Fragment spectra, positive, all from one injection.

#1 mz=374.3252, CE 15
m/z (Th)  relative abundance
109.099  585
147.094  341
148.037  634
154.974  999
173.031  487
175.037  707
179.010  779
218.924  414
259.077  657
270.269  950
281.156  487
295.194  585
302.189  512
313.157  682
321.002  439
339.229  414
Ion formula probably C21H44NO4+. This scan alone may not settle the call. Much of the strong signal is not assigned to this ion. RT = 7.9 min

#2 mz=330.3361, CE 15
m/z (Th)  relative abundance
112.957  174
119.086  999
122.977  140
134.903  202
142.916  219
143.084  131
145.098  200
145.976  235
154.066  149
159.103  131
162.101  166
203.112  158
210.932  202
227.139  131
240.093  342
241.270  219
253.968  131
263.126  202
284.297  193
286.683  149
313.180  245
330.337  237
Ion formula probably C20H44NO2+. This scan alone may not settle the call. Much of the strong signal is not assigned to this ion. RT = 8.1 min

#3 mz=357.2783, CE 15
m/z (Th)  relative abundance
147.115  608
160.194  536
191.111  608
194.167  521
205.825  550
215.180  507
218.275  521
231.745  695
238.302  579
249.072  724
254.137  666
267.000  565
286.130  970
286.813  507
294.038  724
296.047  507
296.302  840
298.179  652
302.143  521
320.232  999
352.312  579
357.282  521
Composition C24H37O2+; not identified further. This scan alone may not settle the call. Much of the strong signal is not assigned to this ion. RT = 8.1 min

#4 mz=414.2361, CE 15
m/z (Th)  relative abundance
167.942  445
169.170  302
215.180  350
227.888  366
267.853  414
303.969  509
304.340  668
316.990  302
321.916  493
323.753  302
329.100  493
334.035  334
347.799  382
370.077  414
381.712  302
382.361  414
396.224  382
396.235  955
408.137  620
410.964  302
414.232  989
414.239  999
Losses from the precursor: H2O to 396.224. Small ions: 169.170 C10H21N2+. No confident formula. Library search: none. RT = 8.1 min

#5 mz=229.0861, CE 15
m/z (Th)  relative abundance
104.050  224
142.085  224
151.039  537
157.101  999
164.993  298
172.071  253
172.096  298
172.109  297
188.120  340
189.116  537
Ion formula probably C14H13O3+. Much of the strong signal is not assigned to this ion. The spectrum may be mixed. RT = 8.1 min

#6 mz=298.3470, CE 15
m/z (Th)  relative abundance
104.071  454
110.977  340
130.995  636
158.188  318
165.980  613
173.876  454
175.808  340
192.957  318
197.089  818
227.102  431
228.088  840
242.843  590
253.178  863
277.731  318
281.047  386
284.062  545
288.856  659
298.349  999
Composition C20H44N+; not identified further. This scan alone may not settle the call. Much of the strong signal is not assigned to this ion. RT = 8.1 min

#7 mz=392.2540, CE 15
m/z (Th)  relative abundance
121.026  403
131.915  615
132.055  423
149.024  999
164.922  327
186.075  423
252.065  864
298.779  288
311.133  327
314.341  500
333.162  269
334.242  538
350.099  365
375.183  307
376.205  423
Ion formula probably C21H39KNO3+. This ion alone may not settle the call. Much of the strong signal is not assigned to this ion. RT = 8.2 min

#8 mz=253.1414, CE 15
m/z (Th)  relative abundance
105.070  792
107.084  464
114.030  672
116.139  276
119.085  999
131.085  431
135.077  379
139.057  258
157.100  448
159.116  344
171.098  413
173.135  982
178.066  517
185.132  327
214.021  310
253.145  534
Ion formula probably C14H21O4+. The call may need more than this one scan. Much of the strong signal is not assigned to this ion. RT = 8.0 min

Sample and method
Mass spectrometer: Waters SYNAPT G2-S
